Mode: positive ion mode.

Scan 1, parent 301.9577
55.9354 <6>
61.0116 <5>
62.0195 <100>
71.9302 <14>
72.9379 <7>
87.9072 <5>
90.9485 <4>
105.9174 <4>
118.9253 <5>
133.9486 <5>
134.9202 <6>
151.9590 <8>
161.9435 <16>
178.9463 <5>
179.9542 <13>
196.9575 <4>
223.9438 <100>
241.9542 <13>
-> Likely inorganic or metal-containing ion. (p = 0.80). RT = 1.5 min

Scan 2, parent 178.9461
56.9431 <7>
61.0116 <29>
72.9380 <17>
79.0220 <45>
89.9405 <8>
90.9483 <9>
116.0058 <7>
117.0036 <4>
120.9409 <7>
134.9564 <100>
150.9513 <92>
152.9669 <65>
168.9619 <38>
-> Likely inorganic or metal-containing ion. (p = 0.80). RT = 1.5 min

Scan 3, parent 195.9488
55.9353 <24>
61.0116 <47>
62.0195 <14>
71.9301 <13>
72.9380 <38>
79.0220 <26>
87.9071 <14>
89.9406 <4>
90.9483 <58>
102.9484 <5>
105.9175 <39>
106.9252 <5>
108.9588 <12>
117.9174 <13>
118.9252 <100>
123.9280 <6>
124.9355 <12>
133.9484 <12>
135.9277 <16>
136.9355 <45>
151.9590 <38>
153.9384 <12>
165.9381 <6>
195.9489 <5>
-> Likely inorganic or metal-containing ion. (p = 0.80). RT = 1.5 min

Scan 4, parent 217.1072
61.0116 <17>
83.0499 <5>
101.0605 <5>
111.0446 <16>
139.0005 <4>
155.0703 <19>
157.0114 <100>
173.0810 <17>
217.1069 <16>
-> Ion formula probably C10H17O5+. Much of the strong signal is not assigned to this ion. RT = 1.6 min

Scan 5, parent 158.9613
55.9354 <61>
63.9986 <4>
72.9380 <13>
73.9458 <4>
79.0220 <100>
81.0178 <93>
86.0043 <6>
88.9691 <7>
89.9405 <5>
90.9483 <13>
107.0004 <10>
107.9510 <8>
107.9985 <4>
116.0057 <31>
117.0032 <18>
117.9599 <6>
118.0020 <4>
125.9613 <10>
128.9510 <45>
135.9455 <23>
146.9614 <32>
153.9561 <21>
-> Likely inorganic or metal-containing ion. (p = 0.80). RT = 1.6 min

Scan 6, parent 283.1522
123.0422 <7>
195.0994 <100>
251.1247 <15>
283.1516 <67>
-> Likely formula C13H24O5 ([M+Na]+, ion C13H24NaO5+). (p = 0.87). RT = 1.6 min.
Peak formulas, by exact mass: 283.1516 precursor; 195.0994 C9H16NaO3+ loss of C4H8O2; 123.0422 C5H8NaO2+

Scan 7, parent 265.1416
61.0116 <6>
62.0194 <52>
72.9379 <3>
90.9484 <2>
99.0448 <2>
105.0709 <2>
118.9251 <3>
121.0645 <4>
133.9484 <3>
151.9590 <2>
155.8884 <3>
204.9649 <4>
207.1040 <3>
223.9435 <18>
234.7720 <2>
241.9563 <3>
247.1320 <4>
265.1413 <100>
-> Ion formula probably C13H22NaO4+. Another ion of the same compound would help confirm this. RT = 1.7 min

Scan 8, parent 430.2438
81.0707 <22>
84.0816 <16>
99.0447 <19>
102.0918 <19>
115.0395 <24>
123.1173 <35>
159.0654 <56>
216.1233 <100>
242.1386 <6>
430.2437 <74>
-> [M+H]+ of C21H35NO8, probably COC(=O)CCC(=O)OCCN1C(C)(C)CC(OC(=O)CCC(=O)OC)CC1(C)C. (p = 0.77). RT = 1.7 min.
Chance of each structure for C21H35NO8 [M+H]+: COC(=O)CCC(=O)OCCN1C(C)(C)CC(OC(=O)CCC(=O)OC)CC1(C)C, p=0.77; something else, p=0.23
Peak formulas, by exact mass: 430.2437 precursor; 216.1233 C10H18NO4+; 159.0654 C7H11O4+; 123.1173 C9H15+; 115.0395 C5H7O3+; 102.0918 C5H12NO+; 99.0447 C5H7O2+; 84.0816 C5H10N+ tetrahydropyridinium (piperidine type); 81.0707 C6H9+

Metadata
Organism or sample type: Ficus racemosa
Instrument: Q Exactive
Preparation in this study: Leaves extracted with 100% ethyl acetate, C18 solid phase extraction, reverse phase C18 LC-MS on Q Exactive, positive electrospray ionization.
Material: leaves
Extract: ethyl acetate (100%)
Method: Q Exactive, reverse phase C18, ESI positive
Study: sdiv ecometabolomics toydataset
Accession: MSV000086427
